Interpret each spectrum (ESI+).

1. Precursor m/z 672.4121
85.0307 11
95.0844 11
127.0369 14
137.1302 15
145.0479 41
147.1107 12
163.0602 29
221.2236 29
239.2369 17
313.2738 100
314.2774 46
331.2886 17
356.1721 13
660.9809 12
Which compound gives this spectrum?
No formula scored well. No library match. RT = 6.6 min

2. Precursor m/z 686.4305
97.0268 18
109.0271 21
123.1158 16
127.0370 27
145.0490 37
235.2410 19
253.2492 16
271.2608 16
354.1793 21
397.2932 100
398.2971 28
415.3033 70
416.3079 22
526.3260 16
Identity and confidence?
Composition C32H64NO14+; not identified further. Class: Glycerolipids. RT = 6.7 min.
Fragment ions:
  526.3260 C24H48NO11+
  415.3033 C23H43O6+
  354.1793 C14H28NO9+
  271.2608 C17H35O2+
  235.2410 C17H31+
  145.0490 C6H9O4+
  123.1158 C9H15+
  109.0271 C6H5O2+
  97.0268 C5H5O2+

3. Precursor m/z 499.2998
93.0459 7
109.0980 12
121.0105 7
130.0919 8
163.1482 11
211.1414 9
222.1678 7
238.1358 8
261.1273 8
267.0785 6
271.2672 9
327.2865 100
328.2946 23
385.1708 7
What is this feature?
A weak lead: LPG 17:0, C23H47O9P, [M+H]+. RT = 6.8 min.
Fragment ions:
  327.2865 C20H39O3+
  163.1482 C12H19+

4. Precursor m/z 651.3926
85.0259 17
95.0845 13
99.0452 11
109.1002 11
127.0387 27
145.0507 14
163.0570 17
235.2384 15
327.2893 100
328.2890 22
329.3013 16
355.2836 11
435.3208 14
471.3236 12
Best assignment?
Tentative composition C32H59O13+. A better scan would help confirm this. RT = 6.9 min.
Fragment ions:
  355.2836 C21H39O4+
  329.3013 C20H41O3+
  327.2893 C20H39O3+
  145.0507 C6H9O4+
  127.0387 C6H7O3+
  109.1002 C8H13+
  99.0452 C5H7O2+
  95.0845 C7H11+
Structure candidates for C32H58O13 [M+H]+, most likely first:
  CCOC(=O)CCCCCCCC=CCCCCCCC(C)OC1OC(CO)C(O)C(O)C1OC1OC(CO)C(O)C(O)C1O: 0.22
  CCCCCCCCCC(=O)OCC1OC(OC2OC(COC(=O)CCCCCCCCC)C(O)C(O)C2O)C(O)C(O)C1O: 0.06
  6-0-acetyl2-0-octadecanoy 1-alpha ,alpha-trehalose, CCCCCCCCCCCCCCCCCC(=O)OC1C(OC2OC(CO)C(O)C(O)C2O)OC(COC(C)=O)C(O)C1O: 0.04
  CC(CCCCCCC=CCCCCCCCCCC(=O)O)OC1OC(CO)C(O)C(O)C1OC1OC(CO)C(O)C(O)C1O: 0.04
  other: 0.64

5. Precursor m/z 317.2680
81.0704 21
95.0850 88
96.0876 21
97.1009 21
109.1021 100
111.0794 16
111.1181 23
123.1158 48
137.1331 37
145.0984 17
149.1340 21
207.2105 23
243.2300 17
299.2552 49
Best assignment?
Ion C18H37O4+, likely [M+H]+ of C18H36O4; structure open. Class: Glycerolipids. RT = 7.5 min.
Fragment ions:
  299.2552 C18H35O3+ loss of H2O
  243.2300 C15H31O2+ loss of C3H6O2
  207.2105 C15H27+
  149.1340 C11H17+
  137.1331 C10H17+
  123.1158 C9H15+
  111.1181 C8H15+
  111.0794 C7H11O+
  109.1021 C8H13+
  97.1009 C7H13+
  95.0850 C7H11+
  81.0704 C6H9+

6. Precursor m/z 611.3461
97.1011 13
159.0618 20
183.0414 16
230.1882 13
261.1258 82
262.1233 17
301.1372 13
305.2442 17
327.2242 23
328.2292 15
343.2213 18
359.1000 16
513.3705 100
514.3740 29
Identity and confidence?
Losses from the precursor: H3PO4 to 513.3705. By mass alone: 97.1011 C7H13+. No formula scored well. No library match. RT = 7.8 min

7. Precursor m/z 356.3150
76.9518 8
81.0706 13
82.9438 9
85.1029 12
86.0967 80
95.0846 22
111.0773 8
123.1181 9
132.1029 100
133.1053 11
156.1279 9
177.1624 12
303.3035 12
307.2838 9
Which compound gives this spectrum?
Ion C21H42NO3+, likely [M+H]+ of C21H41NO3; structure open. Class: Carboxylic acids and derivatives. RT = 8.1 min.
Fragment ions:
  177.1624 C13H21+
  132.1029 C6H14NO2+
  123.1181 C9H15+
  95.0846 C7H11+
  86.0967 C5H12N+
  85.1029 C6H13+
  81.0706 C6H9+
Structure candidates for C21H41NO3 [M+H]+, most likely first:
  3-methyl-2-(pentadecanoylamino)pentanoic acid, CCCCCCCCCCCCCCC(=O)NC(C(=O)O)C(C)CC: 0.13
  other: 0.87

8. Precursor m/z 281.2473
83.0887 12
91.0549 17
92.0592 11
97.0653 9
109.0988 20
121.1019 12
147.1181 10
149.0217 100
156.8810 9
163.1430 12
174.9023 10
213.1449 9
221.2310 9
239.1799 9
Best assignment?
Tentative composition C18H33O2+. Much of the strong signal is not assigned to this ion. RT = 8.3 min

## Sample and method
Source given for the study: environmental samples
MS platform: maXis
Preparation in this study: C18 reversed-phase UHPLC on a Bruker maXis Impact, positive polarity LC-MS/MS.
Material: bacterial isolate
Setting: cave
Data set: Cave Bacteria Metabolic Profiling
